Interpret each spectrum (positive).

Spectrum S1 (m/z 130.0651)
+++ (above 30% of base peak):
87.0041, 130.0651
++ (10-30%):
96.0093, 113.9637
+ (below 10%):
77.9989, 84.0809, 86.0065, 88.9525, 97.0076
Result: Best ion formula, uncertain: C9H8N+. Possibly formed in the source. Much of the strong signal is not assigned to this ion. tR 3.7 min.

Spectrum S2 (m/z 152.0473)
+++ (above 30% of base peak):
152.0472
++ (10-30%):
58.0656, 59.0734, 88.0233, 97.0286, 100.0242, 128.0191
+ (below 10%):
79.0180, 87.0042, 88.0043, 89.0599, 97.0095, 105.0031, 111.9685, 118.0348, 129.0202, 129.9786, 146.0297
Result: Best ion formula, uncertain: C6H11KNO+. Another ion of the same compound would help confirm this. tR 3.7 min.

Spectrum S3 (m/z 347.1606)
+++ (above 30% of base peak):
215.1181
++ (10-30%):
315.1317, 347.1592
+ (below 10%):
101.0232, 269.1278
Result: Likely formula C18H22N2O5 ([M+H]+, ion C18H23N2O5+). Estimated probability 0.90. tR 3.7 min.
Fragment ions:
m/z 101.0232 C4H5O3+
m/z 215.1181 C13H15N2O+ (C5H8O4 lost)
m/z 269.1278 C16H17N2O2+ (C2H6O3 lost)
m/z 347.1592 C18H23N2O5+ precursor

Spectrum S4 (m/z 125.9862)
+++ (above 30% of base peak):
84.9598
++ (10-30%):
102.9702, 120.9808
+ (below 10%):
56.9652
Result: Likely calcium adduct ion: CaC3H4NO2+. Estimated probability 0.65. tR 3.9 min.

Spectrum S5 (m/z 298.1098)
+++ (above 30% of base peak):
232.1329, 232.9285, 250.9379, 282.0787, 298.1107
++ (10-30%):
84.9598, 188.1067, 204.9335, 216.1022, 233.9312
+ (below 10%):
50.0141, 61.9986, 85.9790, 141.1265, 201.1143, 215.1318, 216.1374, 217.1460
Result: Likely calcium adduct ion: CaC8H24N3O4S+. Estimated probability 0.52. tR 3.9 min.

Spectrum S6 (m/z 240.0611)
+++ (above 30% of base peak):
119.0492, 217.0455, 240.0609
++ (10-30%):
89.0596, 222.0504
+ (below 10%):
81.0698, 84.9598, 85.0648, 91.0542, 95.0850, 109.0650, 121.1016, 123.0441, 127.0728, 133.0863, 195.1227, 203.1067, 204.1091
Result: Losses from the precursor: H2O to 222.0504. Low-mass fragments fit 89.0596 C4H9O2+. tR 3.7 min.

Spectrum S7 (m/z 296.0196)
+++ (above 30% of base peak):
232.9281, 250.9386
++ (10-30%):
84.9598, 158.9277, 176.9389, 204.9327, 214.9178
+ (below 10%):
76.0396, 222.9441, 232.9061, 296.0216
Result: Reads as inorganic or metal-containing ion. Estimated probability 0.80. tR 3.8 min.

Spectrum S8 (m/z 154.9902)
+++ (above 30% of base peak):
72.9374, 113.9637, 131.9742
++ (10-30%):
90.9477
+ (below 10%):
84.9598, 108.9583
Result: Reads as inorganic or metal-containing ion. Estimated probability 0.80. tR 3.9 min.

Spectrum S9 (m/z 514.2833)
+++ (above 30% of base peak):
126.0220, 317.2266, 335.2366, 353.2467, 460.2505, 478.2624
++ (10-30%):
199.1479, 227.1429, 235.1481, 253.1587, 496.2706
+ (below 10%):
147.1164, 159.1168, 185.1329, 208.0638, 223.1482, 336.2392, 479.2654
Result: [M+H]+ of C26H43NO7S; best candidate, uncertain: 7-oxo-taurodeoxycholate, CC(CCC(=O)NCCS(=O)(=O)O)C1CCC2C3C(=O)CC4CC(O)CCC4(C)C3CC(O)C12C. Estimated probability 0.53. tR 3.8 min.
Fragment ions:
m/z 126.0220 C2H8NO3S+
m/z 147.1164 C11H15+
m/z 159.1168 C12H15+
m/z 185.1329 C14H17+
m/z 199.1479 C15H19+
m/z 208.0638 C7H14NO4S+
m/z 223.1482 C17H19+
m/z 227.1429 C16H19O+
m/z 235.1481 C18H19+
m/z 253.1587 C18H21O+
m/z 317.2266 C24H29+ (C2H15NO7S lost)
m/z 335.2366 C24H31O+ (C2H13NO6S lost)
m/z 353.2467 C24H33O2+ (C2H11NO5S lost)
m/z 460.2505 C26H38NO4S+ (3 H2O lost)
m/z 478.2624 C26H40NO5S+ (2 H2O lost)
Ranked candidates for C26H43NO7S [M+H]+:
7-oxo-taurodeoxycholate, CC(CCC(=O)NCCS(=O)(=O)O)C1CCC2C3C(=O)CC4CC(O)CCC4(C)C3CC(O)C12C: 0.53
other: 0.47

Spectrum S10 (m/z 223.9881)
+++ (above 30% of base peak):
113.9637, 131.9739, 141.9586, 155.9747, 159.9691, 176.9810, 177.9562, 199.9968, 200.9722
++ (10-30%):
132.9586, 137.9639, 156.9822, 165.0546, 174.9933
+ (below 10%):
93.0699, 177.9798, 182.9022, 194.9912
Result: Reads as inorganic or metal-containing ion. Estimated probability 0.80. tR 3.8 min.

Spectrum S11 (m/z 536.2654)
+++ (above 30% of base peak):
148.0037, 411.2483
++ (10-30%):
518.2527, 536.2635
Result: Tentatively CC(CCC(=O)NCCS(=O)(=O)O)C1CCC2C3C(O)CC4CC(O)CCC4(C)C3CC(=O)C12C or a related isomer (C26H43NO7S, [M+Na]+). Estimated probability 0.63. tR 3.8 min.
Fragment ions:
m/z 518.2527 C26H41NNaO6S+ (H2O lost)
m/z 536.2635 C26H43NNaO7S+ precursor

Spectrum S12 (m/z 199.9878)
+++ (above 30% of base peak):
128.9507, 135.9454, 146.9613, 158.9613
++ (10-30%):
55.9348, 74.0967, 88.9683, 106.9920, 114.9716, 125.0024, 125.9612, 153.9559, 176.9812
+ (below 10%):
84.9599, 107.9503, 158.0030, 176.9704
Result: Reads as inorganic or metal-containing ion. Estimated probability 0.80. tR 3.7 min.

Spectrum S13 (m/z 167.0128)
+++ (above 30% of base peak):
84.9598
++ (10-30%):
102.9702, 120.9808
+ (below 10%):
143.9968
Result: Reads as inorganic or metal-containing ion. Estimated probability 0.80. tR 3.9 min.

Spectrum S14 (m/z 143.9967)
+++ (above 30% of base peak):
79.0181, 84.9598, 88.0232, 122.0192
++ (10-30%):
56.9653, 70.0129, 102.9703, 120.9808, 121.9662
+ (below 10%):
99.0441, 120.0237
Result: Reads as inorganic or metal-containing ion. A better scan would help confirm this. Estimated probability 0.78. tR 3.8 min.

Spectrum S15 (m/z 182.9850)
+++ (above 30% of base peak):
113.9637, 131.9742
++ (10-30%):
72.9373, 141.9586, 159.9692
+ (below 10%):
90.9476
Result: Reads as inorganic or metal-containing ion. Estimated probability 0.80. tR 3.7 min.

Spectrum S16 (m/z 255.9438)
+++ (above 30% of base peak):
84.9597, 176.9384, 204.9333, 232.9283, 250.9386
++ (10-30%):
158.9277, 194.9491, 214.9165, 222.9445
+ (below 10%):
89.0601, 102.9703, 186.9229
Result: Reads as inorganic or metal-containing ion. Estimated probability 0.80. tR 3.8 min.

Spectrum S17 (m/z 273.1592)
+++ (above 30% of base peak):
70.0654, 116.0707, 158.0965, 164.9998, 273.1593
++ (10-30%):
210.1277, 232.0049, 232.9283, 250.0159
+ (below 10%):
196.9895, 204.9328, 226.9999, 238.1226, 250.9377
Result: Best ion formula, uncertain: C16H21N2O2+. Estimated probability 0.64. tR 3.7 min.
Fragment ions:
m/z 70.0654 C4H8N+
m/z 116.0707 C5H10NO2+ (C11H11N lost)
m/z 158.0965 C11H12N+ (C5H9NO2 lost)
m/z 210.1277 C15H16N+ (CH5NO2 lost)
m/z 238.1226 C16H16NO+ (H2O + NH3 lost)
m/z 273.1593 C16H21N2O2+ precursor

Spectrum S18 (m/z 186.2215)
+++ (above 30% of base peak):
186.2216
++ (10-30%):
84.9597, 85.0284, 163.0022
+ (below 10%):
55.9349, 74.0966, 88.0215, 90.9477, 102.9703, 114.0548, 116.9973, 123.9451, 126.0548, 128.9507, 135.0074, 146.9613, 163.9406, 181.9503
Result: Best ion formula, uncertain: C12H28N+. This spectrum alone may not be enough to confirm it. tR 3.9 min.

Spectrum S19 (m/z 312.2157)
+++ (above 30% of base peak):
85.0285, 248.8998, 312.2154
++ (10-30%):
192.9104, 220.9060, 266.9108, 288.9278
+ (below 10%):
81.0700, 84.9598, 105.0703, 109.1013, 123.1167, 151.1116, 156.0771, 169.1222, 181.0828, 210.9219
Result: Best ion formula, uncertain: C17H30NO4+. tR 3.9 min.

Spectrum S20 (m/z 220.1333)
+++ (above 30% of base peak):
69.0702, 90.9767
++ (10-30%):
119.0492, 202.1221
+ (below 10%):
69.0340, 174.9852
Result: Likely formula C13H17NO2 ([M+H]+, ion C13H18NO2+). Much of the strong signal is not assigned to this ion. tR 3.8 min.

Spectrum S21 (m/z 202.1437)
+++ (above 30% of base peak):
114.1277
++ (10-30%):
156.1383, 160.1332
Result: Likely N-Acetylaminooctanoic acid, CCCCCCC(NC(C)=O)C(=O)O (C10H19NO3, [M+H]+). Likely class: Carboxylic acids and derivatives. Estimated probability 0.73. tR 3.9 min.
Fragment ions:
m/z 114.1277 C7H16N+ (C3H4O3 lost)
m/z 156.1383 C9H18NO+ (CH2O2 lost)
m/z 160.1332 C8H18NO2+ (C2H2O lost)
Ranked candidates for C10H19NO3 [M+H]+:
N-Acetylaminooctanoic acid, CCCCCCC(NC(C)=O)C(=O)O: 0.73
other: 0.27

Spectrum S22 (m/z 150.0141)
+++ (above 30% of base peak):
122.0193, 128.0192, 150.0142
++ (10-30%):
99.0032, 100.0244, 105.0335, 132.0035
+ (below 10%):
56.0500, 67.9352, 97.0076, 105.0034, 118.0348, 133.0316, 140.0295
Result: Losses from the precursor: H2O to 132.0035, CO to 122.0193. tR 3.9 min.

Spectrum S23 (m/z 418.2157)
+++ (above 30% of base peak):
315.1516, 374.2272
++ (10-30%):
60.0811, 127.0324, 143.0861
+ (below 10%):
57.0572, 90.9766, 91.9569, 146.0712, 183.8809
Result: Losses from the precursor: CO2 to 374.2272. Candidate ion formulas, none certain: C22H32N3O3S+ 0.64. The first would be C22H31N3O3S as [M+H]+. If C22H32N3O3S+: main product ions: 374.2272 C21H32N3OS+, 315.1516 C18H23N2OS+, 146.0712 C8H8N3+, 143.0861 C11H11+, 127.0324 C5H7N2S+, 60.0811 C3H10N+. tR 3.8 min.

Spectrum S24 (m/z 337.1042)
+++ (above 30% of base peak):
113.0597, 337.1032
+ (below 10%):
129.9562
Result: Likely Diethylene glycol dibenzoate, O=C(OCCOCCOC(=O)c1ccccc1)c1ccccc1 (C18H18O5, [M+Na]+). Another ion of the same compound would help confirm this. Estimated probability 0.78. tR 3.8 min.
Fragment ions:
m/z 113.0597 C6H9O2+
m/z 337.1032 C18H18NaO5+ precursor

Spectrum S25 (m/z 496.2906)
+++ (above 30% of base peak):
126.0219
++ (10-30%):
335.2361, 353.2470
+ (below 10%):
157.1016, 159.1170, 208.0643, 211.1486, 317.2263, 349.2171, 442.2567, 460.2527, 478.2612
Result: The ion is C26H42NO8+. Another ion of the same compound would help confirm this. Much of the strong signal is not assigned to this ion. tR 3.9 min.
